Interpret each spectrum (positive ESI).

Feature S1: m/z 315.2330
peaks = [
    (91.055,3),
    (95.086,4),
    (105.034,49,"C7H5O+"),
    (107.088,3),
    (131.085,5,"C10H11+"),
    (135.116,11,"C10H15+"),
    (145.101,4,"C11H13+"),
    (147.117,5,"C11H15+"),
    (149.060,100,"C9H9O2+"),
    (150.066,9),
    (159.118,5,"C12H15+"),
    (161.133,5,"C12H17+"),
    (173.134,4,"C13H17+"),
    (199.153,3)
]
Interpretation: Tentative composition C21H31O2+. Estimated probability 0.71. Eluted at 4.4 min.

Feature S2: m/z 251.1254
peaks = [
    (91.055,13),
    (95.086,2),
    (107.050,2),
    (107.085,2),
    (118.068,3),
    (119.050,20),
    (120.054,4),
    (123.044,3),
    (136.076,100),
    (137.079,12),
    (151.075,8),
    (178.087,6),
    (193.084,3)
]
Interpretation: Ranked ion formulas (unconfirmed): C9H19N2O6+, score 0.14. Eluted at 3.3 min.

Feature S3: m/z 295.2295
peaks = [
    (79.056,35,"C6H7+"),
    (81.035,75,"C5H5O+"),
    (81.071,38,"C6H9+"),
    (91.055,35,"C7H7+"),
    (93.071,45,"C7H9+"),
    (95.051,63,"C6H7O+"),
    (105.071,41,"C8H9+"),
    (107.087,38,"C8H11+"),
    (119.088,25),
    (133.102,45,"C10H13+"),
    (147.118,24,"C11H15+"),
    (151.113,100,"C10H15O+"),
    (165.129,72,"C11H17O+"),
    (277.219,37,"C18H29O2+ (H2O lost)")
]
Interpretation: Likely the lipid FA 18:3;O (C18H30O3, [M+H]+). Estimated probability 0.70. Eluted at 6.8 min.

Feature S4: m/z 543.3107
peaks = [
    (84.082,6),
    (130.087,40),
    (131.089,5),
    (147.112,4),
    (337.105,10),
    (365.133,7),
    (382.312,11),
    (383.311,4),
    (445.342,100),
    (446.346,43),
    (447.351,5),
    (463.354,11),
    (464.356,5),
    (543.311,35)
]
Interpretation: Precursor loses SO3 to 463.354. Low-mass fragments fit 84.082 C5H10N+. Eluted at 3.7 min.

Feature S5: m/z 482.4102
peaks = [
    (71.087,12),
    (89.061,69),
    (121.066,100,"C8H9O+"),
    (133.087,93),
    (147.081,13,"C10H11O+"),
    (165.092,17,"C10H13O2+"),
    (177.113,40),
    (233.192,16,"C16H25O+"),
    (283.176,30,"C12H27O7+"),
    (359.181,14),
    (407.206,21),
    (451.232,25),
    (452.277,19),
    (465.380,13,"C25H53O7+ (NH3 lost)")
]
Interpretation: Tentative composition C25H56NO7+. The call may need more than this one scan. Estimated probability 0.56. Eluted at 7.4 min.
Structure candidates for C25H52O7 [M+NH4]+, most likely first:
- CCCCCCCCCCCCCOCCOCCOCCOCCOCCOCCO (0.14)
- CCCCCCCCCCCC(C)OCCOCCOCCOCCOCCOCCO (in silico) (0.03)
- none of these (0.83)

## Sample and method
Species: Homo sapiens
Instrument: maXis
Study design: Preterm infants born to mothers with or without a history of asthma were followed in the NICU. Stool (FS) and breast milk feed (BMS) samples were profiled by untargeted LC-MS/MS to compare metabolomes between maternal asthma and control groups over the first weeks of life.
This injection: material: milk feed; clinical group: preterm infant; method: C18 RP-UHPLC, positive mode, Bruker maXis
Project: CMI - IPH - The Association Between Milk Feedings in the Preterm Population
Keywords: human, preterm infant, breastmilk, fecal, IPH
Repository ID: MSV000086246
